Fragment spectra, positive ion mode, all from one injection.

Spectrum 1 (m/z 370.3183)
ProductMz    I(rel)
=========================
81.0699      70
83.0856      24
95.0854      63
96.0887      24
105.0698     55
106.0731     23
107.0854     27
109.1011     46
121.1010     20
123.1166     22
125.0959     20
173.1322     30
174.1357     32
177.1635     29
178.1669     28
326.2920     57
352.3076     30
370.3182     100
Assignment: Best ion formula, uncertain: C26H41O+. The selected precursor is its M+1 isotope peak. Estimated probability 0.71. RT = 467 s

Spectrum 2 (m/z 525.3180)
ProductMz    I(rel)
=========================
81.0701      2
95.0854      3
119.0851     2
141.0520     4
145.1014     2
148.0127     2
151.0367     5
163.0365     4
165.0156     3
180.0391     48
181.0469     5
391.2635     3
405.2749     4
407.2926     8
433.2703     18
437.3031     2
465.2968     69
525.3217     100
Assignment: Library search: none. Ranked ion formulas (unconfirmed): C30H46NaO6+ (97% of fragment height). Precursor loses C2H4O2 to 465.2968. RT = 473 s

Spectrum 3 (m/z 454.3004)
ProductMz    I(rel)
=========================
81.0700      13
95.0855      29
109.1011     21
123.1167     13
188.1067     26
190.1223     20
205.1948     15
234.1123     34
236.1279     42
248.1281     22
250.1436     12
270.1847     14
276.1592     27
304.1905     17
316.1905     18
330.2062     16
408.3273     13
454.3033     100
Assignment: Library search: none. No confident formula. Low-mass fragments fit 109.1011 C8H13+, 95.0855 C7H11+, 81.0700 C6H9+. RT = 482 s

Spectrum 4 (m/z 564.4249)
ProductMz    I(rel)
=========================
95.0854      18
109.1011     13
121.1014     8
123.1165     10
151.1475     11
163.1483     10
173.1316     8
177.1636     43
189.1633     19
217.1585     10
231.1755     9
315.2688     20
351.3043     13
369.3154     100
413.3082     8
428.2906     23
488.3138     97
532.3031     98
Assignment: Best ion formula, uncertain: C33H58NO6+. Estimated probability 0.80. RT = 488 s.
Peaks: 369.3154: C26H41O+; 315.2688: C22H35O+; 217.1585: C15H21O+; 189.1633: C14H21+; 177.1636: C13H21+; 173.1316: C13H17+; 163.1483: C12H19+; 151.1475: C11H19+; 109.1011: C8H13+; 95.0854: C7H11+

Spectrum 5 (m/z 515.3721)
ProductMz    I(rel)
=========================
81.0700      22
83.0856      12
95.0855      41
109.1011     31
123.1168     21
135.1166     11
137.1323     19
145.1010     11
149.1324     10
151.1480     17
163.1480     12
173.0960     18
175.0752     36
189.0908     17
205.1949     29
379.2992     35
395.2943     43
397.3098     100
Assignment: C32H51O5+; most likely C32H50O5 as [M+H]+. No structure assigned. Estimated probability 0.83. RT = 494 s.
Peaks: 397.3098: C27H41O2+; 395.2943: C27H39O2+; 379.2992: C27H39O+; 205.1949: C15H25+; 189.0908: C12H13O2+; 175.0752: C11H11O2+; 173.0960: C12H13O+; 163.1480: C12H19+; 151.1480: C11H19+; 149.1324: C11H17+; 145.1010: C11H13+; 137.1323: C10H17+; 109.1011: C8H13+; 95.0855: C7H11+; 83.0856: C6H11+; 81.0700: C6H9+

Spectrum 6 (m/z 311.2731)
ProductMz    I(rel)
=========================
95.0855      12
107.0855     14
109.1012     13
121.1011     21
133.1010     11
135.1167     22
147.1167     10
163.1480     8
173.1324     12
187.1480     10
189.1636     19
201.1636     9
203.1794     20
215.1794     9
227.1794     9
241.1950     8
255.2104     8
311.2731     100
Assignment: Best ion formula, uncertain: C23H35+. Estimated probability 0.78. RT = 508 s.
Peaks: 311.2731: C23H35+ (precursor); 255.2104: C19H27+ (C4H8 lost); 241.1950: C18H25+ (C5H10 lost); 227.1794: C17H23+ (C6H12 lost); 215.1794: C16H23+ (C7H12 lost); 203.1794: C15H23+; 201.1636: C15H21+; 189.1636: C14H21+; 187.1480: C14H19+; 173.1324: C13H17+; 163.1480: C12H19+; 147.1167: C11H15+; 109.1012: C8H13+; 107.0855: C8H11+; 95.0855: C7H11+

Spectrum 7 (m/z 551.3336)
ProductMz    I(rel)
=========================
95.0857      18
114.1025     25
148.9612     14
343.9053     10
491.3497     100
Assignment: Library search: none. No confident formula. Low-mass fragments fit 114.1025 C5H12N3+, 95.0857 C7H11+. RT = 513 s

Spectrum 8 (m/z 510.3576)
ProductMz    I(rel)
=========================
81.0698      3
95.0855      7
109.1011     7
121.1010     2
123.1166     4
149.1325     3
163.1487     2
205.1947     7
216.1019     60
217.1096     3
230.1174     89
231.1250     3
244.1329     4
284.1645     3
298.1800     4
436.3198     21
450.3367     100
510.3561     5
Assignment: C32H48NO4+; most likely C32H47NO4 as [M+H]+. No structure assigned. Estimated probability 0.84. RT = 523 s.
Peaks: 510.3561: C32H48NO4+ (precursor); 450.3367: C30H44NO2+ (C2H4O2 lost); 436.3198: C29H42NO2+ (C3H6O2 lost); 298.1800: C19H24NO2+; 230.1174: C14H16NO2+; 216.1019: C13H14NO2+; 205.1947: C15H25+; 109.1011: C8H13+; 95.0855: C7H11+

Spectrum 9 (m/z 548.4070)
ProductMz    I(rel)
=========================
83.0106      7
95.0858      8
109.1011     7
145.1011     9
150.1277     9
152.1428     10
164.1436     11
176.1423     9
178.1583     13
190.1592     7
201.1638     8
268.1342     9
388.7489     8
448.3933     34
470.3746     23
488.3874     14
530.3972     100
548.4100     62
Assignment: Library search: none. Ranked ion formulas (unconfirmed): C36H54NO3+ (77% of fragment height). Under C36H54NO3+: fragment formulas: 530.3972 C36H52NO2+, 488.3874 C34H50NO+, 448.3933 C32H50N+, 268.1342 C17H18NO2+, 201.1638 C15H21+, 190.1592 C13H20N+, 178.1583 C12H20N+, 176.1423 C12H18N+, 164.1436 C11H18N+, 152.1428 C10H18N+, 150.1277 C10H16N+, 145.1011 C11H13+, 109.1011 C8H13+, 95.0858 C7H11+. Precursor loses H2O to 530.3972, C2H4O2 to 488.3874. RT = 547 s

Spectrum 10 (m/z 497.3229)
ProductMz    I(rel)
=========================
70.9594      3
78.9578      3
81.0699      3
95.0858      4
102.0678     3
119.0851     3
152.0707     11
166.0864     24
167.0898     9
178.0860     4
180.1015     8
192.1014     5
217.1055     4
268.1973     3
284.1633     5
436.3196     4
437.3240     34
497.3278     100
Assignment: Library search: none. No confident formula. Low-mass fragments fit 152.0707 C8H10NO2+, 119.0851 C9H11+, 95.0858 C7H11+, 81.0699 C6H9+. RT = 586 s

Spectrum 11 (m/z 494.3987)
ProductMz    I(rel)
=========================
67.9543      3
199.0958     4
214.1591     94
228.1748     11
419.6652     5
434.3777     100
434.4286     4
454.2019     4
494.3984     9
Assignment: Best ion formula, uncertain: C33H52NO2+. Estimated probability 0.88. RT = 592 s.
Peaks: 494.3984: C33H52NO2+ (precursor); 434.3777: C31H48N+ (C2H4O2 lost); 228.1748: C16H22N+; 214.1591: C15H20N+

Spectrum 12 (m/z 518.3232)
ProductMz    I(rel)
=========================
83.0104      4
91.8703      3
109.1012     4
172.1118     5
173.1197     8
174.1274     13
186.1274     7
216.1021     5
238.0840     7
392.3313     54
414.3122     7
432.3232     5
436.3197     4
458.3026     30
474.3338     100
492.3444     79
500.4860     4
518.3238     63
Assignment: Best ion formula, uncertain: C31H45NNaO4+. Estimated probability 0.64. RT = 606 s.
Peaks: 518.3238: C31H45NNaO4+ (precursor); 474.3338: C30H45NNaO2+ (CO2 lost); 458.3026: C29H41NNaO2+ (C2H4O2 lost); 432.3232: C28H43NNaO+ (C3H2O3 lost); 414.3122: C28H41NNa+; 392.3313: C28H42N+; 238.0840: C13H13NNaO2+; 216.1021: C13H14NO2+; 186.1274: C13H16N+; 174.1274: C12H16N+; 172.1118: C12H14N+; 109.1012: C8H13+

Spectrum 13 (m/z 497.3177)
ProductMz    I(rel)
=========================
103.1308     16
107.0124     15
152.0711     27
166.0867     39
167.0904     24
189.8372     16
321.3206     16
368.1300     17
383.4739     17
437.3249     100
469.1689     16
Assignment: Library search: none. No confident formula. Low-mass fragments fit 166.0867 C9H12NO2+, 152.0711 C8H10NO2+. RT = 635 s

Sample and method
Source given for the study: environmental samples
Instrument: Q Exactive
Method: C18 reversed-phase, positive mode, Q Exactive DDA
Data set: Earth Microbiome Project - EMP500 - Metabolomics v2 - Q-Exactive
